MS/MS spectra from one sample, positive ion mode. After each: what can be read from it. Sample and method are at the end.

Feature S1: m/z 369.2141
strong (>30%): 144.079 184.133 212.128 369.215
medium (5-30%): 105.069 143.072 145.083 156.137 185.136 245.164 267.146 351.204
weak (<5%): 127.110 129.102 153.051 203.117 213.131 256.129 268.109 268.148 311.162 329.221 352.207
Tentatively Nevaltophin A, CCC(C)C(=O)C(=O)N(C)C(C(=O)NCCc1ccccc1)C(C)C (C20H30N2O3, [M+Na]+). Another ion of the same compound would help confirm this. (p = 0.59). RT 8.5 min.
Assigned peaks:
105.069 C8H9+
144.079 C10H10N+
156.137 C9H18NO+
184.133 C10H18NO2+
212.128 C11H18NO3+
245.164 C15H21N2O+
351.204 C20H28N2NaO2+ loss of H2O
369.215 C20H30N2NaO3+ (precursor)

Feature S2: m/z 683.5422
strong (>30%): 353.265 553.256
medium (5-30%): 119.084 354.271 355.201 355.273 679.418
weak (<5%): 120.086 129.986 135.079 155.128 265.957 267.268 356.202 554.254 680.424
Tentative composition C38H76NaO8+. A better scan would help confirm this. (p = 0.87). RT 12.5 min.
Assigned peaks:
119.084 C9H11+

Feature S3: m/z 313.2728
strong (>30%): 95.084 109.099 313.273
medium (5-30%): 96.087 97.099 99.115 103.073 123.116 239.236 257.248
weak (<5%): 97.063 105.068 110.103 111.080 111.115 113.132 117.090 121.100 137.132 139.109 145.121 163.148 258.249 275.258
Likely the lipid MG 16:0 (C19H38O4, [M+H-H2O]+). (p = 0.73). RT 12.6 min.
Assigned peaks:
95.084 C7H11+
97.063 C6H9O+
97.099 C7H13+
99.115 C7H15+
103.073 C5H11O2+
109.099 C8H13+
111.115 C8H15+
121.100 C9H13+
123.116 C9H15+
137.132 C10H17+
139.109 C9H15O+
239.236 C16H31O+ loss of C3H6O2
257.248 C16H33O2+ loss of C3H4O
313.273 C19H37O3+ (precursor)

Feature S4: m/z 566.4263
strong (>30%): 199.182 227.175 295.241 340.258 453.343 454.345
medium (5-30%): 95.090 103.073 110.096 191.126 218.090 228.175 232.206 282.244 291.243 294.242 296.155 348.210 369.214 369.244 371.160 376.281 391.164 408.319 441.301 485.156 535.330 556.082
Tentative composition C30H56N5O5+. (p = 0.57). RT 10.3 min.
Chance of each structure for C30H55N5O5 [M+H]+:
CC(C)CC1NC(=O)C(CC(C)C)NC(=O)C(CC(C)C)NC(=O)C(CC(C)C)NC(=O)C(CC(C)C)NC1=O: 0.20
Viscumamide, CCC(C)C1NC(=O)C(CC(C)C)NC(=O)C(C(C)CC)NC(=O)C(CC(C)C)NC(=O)C(CC(C)C)NC1=O: 0.14
Clavatustide C, CCC(C)C1NC(=O)C(CC(C)C)NC(=O)C(CC(C)C)NC(=O)C(CC(C)C)NC(=O)C(C(C)CC)NC1=O: 0.08
Cyclo-(L-Ile-Leu-Leu-Leu-Leu), CCC(C)C1NC(=O)C(CC(C)C)NC(=O)C(CC(C)C)NC(=O)C(CC(C)C)NC(=O)C(CC(C)C)NC1=O: 0.07
not listed: 0.51
Assigned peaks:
103.073 C5H11O2+
110.096 C7H12N+
218.090 C11H12N3O2+
232.206 C16H26N+
291.243 C18H31N2O+
294.242 C18H32NO2+
295.241 C22H31+
296.155 C14H22N3O4+
340.258 C18H34N3O3+
348.210 C20H30NO4+
369.244 C18H33N4O4+
441.301 C22H41N4O5+

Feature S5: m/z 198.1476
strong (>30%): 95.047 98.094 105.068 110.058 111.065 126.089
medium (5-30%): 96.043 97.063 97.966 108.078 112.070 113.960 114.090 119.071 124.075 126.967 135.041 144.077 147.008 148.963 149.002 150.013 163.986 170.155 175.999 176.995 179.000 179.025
Tentative composition C11H20NO2+. (p = 0.80). RT 9.2 min.
Assigned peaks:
95.047 C6H7O+
96.043 C5H6NO+
97.063 C6H9O+
98.094 C6H12N+
105.068 C8H9+ loss of C3H11NO2
108.078 C7H10N+ loss of C4H10O2
110.058 C6H8NO+ loss of C5H12O
114.090 C6H12NO+ loss of C5H8O
124.075 C7H10NO+ loss of C4H10O
126.089 C7H12NO+ loss of C4H8O

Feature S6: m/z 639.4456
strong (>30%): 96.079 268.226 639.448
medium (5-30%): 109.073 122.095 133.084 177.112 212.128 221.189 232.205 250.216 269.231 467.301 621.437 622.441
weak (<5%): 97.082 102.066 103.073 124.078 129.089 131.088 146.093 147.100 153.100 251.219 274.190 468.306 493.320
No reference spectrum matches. Candidate ion formulas, none certain: C37H59N4O5+ (94% of fragment height). RT 9.1 min.

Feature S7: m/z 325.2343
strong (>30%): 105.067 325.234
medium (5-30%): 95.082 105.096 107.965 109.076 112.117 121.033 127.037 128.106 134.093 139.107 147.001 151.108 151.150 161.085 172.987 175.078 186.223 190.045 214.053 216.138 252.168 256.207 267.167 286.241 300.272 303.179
Tentative composition C17H34NaO4+. Another ion of the same compound would help confirm this. Much of the strong signal is not assigned to this ion. RT 11.4 min.

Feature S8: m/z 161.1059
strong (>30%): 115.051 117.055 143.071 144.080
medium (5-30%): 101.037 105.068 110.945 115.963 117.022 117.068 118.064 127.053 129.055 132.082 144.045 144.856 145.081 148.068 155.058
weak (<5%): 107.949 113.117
Likely formula C10H12N2 ([M+H]+, ion C10H13N2+). Class: Indoles and derivatives. A better scan would help confirm this. (p = 0.83). RT 9.0 min.
Chance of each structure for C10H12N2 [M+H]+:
Tryptamine, NCCc1c[nH]c2ccccc12: 0.19
Anatabine, C1=CCC(c2cccnc2)NC1: 0.06
(4-methyl-1H-indol-7-yl)methanamine, Cc1ccc(CN)c2[nH]ccc12: 0.04
not listed: 0.71
Assigned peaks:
101.037 C8H5+ loss of C2H8N2
105.068 C8H9+ loss of C2H4N2
117.068 C9H9+ loss of CH4N2
118.064 C8H8N+ loss of C2H5N
144.080 C10H10N+ loss of NH3

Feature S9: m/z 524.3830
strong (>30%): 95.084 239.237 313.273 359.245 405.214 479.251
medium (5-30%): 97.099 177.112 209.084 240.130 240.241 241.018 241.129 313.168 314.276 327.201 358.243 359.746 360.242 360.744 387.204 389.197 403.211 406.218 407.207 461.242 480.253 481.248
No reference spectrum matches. No formula scored well. By mass alone: 97.099 C7H13+. RT 12.6 min.

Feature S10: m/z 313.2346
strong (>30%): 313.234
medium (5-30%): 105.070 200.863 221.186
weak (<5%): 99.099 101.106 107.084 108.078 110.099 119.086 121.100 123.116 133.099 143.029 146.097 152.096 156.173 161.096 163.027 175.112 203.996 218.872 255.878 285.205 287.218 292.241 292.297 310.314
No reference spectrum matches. No formula scored well. Losses from the precursor: C2H4 to 285.205. By mass alone: 156.173 C10H22N+, 123.116 C9H15+, 101.106 C5H13N2+. RT 10.2 min.

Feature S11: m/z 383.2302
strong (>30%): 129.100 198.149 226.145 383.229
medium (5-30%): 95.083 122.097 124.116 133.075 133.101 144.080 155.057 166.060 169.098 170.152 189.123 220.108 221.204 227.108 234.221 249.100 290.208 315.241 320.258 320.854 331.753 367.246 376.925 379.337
Tentative composition C17H35O9+. The call may need more than this one scan. Much of the strong signal is not assigned to this ion. RT 9.8 min.

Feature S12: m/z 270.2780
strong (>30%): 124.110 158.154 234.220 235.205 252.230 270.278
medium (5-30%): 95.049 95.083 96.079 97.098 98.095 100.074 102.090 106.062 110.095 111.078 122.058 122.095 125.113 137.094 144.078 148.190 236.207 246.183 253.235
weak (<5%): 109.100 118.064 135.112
Likely formula C17H35NO ([M+H]+, ion C17H36NO+). RT 11.2 min.

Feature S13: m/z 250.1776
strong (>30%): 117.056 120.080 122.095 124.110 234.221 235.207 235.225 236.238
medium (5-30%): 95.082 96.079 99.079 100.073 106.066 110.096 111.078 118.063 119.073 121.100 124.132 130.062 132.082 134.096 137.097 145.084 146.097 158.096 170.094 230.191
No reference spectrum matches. No formula scored well. RT 13.0 min.

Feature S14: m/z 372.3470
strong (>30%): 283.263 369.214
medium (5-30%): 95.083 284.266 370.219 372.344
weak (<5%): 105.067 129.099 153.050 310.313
Tentative composition C22H46NO3+. A better scan would help confirm this. (p = 0.71). RT 11.5 min.
Assigned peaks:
95.083 C7H11+
283.263 C18H35O2+ loss of C4H11NO
372.344 C22H46NO3+ (precursor)

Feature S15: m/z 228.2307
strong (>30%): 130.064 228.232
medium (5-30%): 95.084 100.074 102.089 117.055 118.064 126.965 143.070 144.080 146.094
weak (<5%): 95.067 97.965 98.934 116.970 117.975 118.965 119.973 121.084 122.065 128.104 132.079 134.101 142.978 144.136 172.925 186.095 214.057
Tentative composition C14H30NO+. A better scan would help confirm this. RT 10.9 min.

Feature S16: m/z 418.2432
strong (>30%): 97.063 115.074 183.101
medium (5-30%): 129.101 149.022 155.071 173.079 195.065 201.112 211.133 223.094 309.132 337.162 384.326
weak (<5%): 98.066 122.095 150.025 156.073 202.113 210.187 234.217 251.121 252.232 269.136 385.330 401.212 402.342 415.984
Likely formula C20H32O8 ([M+NH4]+, ion C20H36NO8+). Another ion of the same compound would help confirm this. (p = 0.82). RT 10.0 min.
Assigned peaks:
97.063 C6H9O+
115.074 C6H11O2+
149.022 C8H5O3+
155.071 C8H11O3+
173.079 C8H13O4+
183.101 C10H15O3+
195.065 C10H11O4+
201.112 C10H17O4+
211.133 C12H19O3+
223.094 C12H15O4+
337.162 C18H25O6+ loss of C2H11NO2

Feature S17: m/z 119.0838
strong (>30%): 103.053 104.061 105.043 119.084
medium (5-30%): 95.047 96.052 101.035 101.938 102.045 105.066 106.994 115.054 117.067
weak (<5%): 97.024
Tentative composition C9H11+. (p = 0.90). RT 8.8 min.
Assigned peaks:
103.053 C8H7+ loss of CH4
119.084 C9H11+ (precursor)

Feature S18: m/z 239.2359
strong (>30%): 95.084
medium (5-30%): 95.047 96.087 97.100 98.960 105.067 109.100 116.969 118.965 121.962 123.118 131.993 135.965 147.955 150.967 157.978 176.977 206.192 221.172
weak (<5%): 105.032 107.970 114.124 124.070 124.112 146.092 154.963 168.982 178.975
Likely formula C16H30O ([M+H]+, ion C16H31O+). (p = 0.70). RT 12.6 min.
Chance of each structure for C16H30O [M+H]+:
Muscone, CC1CCCCCCCCCCCCC(=O)C1: 0.33
not listed: 0.67
Assigned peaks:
95.084 C7H11+
97.100 C7H13+
109.100 C8H13+

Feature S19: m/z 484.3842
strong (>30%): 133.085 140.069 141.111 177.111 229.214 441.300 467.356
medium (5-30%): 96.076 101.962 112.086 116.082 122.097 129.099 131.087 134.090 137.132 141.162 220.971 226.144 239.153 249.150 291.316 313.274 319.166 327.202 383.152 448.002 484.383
Tentative composition C24H54NO8+. A better scan would help confirm this. RT 10.3 min.

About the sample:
Sample origin: Xenorhabdus
Mass spectrometer: impact
Preparation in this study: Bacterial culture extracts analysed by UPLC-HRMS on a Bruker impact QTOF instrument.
Project: Xenorhabdus Photorhabdus GoetheUni
Repository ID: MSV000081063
